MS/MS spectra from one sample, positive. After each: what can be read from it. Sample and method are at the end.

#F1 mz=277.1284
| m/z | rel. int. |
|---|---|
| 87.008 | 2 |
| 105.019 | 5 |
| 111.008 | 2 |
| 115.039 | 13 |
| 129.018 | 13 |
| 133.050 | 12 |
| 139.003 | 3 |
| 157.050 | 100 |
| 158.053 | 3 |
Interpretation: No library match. No formula scored well. Fragments with one fitting formula: 157.050 C7H9O4+, 133.050 C5H9O4+, 129.018 C5H5O4+, 115.039 C5H7O3+, 105.019 C3H5O4+. RT 3559 s.

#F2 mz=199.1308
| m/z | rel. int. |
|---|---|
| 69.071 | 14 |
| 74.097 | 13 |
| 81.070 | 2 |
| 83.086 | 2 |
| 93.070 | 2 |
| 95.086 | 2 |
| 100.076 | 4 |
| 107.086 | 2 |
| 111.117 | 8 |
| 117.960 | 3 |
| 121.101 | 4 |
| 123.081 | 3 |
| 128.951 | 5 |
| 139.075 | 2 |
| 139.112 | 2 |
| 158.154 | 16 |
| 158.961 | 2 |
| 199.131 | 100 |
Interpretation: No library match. No formula scored well. Fragments with one fitting formula: 123.081 C8H11O+. RT 3382 s.

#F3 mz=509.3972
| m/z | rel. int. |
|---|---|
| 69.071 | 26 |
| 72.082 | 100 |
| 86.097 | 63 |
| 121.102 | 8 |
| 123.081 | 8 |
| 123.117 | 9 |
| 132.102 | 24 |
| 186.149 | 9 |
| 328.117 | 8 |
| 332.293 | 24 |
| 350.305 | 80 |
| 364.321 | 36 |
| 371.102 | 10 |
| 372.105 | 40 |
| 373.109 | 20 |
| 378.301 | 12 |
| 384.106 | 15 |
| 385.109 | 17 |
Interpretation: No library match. No formula scored well. Fragments with one fitting formula: 132.102 C6H14NO2+, 123.117 C9H15+, 123.081 C8H11O+, 121.102 C9H13+, 86.097 C5H12N+. Often a marker: 86.097 (leucine or isoleucine immonium); isomers are possible. RT 3421 s.

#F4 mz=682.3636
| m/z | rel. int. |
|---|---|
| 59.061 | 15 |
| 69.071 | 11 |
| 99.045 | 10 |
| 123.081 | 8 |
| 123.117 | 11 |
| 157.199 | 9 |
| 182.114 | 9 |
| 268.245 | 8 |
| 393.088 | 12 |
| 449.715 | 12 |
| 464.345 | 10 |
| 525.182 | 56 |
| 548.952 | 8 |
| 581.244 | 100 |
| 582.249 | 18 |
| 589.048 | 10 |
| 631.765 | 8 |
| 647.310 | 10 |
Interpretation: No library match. No formula scored well. Fragments with one fitting formula: 123.117 C9H15+, 123.081 C8H11O+, 99.045 C5H7O2+. RT 3450 s.

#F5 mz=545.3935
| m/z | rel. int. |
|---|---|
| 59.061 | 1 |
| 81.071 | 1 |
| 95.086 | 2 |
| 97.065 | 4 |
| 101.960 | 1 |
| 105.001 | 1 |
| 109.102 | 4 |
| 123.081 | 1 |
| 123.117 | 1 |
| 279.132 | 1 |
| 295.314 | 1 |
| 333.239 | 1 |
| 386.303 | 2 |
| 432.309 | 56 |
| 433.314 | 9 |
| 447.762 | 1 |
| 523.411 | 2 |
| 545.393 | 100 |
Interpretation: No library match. No formula scored well. Fragments with one fitting formula: 109.102 C8H13+, 97.065 C6H9O+. RT 3536 s.

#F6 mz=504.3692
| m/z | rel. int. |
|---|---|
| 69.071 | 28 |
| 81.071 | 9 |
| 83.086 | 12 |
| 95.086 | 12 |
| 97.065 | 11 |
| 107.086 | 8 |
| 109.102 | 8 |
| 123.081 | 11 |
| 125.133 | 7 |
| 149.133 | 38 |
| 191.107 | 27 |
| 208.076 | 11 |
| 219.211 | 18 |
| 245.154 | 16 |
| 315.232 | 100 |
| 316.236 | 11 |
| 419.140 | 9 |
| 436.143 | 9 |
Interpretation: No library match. No formula scored well. Fragments with one fitting formula: 149.133 C11H17+, 125.133 C9H17+, 123.081 C8H11O+, 109.102 C8H13+, 107.086 C8H11+, 97.065 C6H9O+. RT 3420 s.

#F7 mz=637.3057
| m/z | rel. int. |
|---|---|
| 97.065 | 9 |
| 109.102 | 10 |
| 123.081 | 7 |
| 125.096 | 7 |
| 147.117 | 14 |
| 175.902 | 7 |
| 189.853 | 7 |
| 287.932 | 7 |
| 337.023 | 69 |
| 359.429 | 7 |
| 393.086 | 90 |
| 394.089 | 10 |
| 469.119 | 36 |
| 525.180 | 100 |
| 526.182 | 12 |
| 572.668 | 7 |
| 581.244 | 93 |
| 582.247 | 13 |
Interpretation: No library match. No formula scored well. Fragments with one fitting formula: 147.117 C11H15+, 125.096 C8H13O+, 123.081 C8H11O+, 109.102 C8H13+, 97.065 C6H9O+. RT 3485 s.

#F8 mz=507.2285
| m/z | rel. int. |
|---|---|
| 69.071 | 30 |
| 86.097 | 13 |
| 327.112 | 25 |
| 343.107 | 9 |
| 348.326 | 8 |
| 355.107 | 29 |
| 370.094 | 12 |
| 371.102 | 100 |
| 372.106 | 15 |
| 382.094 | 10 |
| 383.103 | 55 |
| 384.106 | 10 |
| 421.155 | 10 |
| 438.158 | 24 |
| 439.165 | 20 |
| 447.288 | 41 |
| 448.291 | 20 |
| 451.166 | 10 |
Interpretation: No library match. No formula scored well. Fragments with one fitting formula: 86.097 C5H12N+. RT 3508 s.

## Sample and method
Sample origin: Aspergillus terreus
Acquired on: Q Exactive
Study: FAC-MS A terreus
